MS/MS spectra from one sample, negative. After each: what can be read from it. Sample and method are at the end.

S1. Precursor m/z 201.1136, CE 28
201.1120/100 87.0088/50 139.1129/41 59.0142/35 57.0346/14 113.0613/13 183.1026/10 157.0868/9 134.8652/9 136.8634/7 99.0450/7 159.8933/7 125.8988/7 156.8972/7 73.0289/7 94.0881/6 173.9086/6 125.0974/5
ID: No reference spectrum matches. Tentative formulas, best first: C10H17O4- (score 0.94, explains 64%). Under C10H17O4-: fragment formulas: 183.1026 C10H15O3-, 157.0868 C8H13O3-, 139.1129 C9H15O-, 125.0974 C8H13O-, 113.0613 C6H9O2-, 99.0450 C5H7O2-, 87.0088 C3H3O3-, 73.0289 C3H5O2-, 59.0142 C2H3O2-, 57.0346 C3H5O-. The spectrum may be mixed. Retention time: 0.6 min.

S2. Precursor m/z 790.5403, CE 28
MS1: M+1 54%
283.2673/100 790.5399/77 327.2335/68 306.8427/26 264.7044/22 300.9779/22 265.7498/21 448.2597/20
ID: Composition C45H77NO8P-; not identified further. Retention time: 0.6 min.

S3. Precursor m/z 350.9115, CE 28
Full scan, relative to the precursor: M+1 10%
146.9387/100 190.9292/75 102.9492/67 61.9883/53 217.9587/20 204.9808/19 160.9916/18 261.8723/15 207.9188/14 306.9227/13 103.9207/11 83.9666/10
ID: Likely inorganic or metal-containing ion. Retention time: 0.6 min.

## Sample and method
Organism: Mus musculus
Mass spectrometer: Thermo Q Exactive HF hybrid Orbitrap
Run details: medium: standard chow diet; material: liver
Dataset: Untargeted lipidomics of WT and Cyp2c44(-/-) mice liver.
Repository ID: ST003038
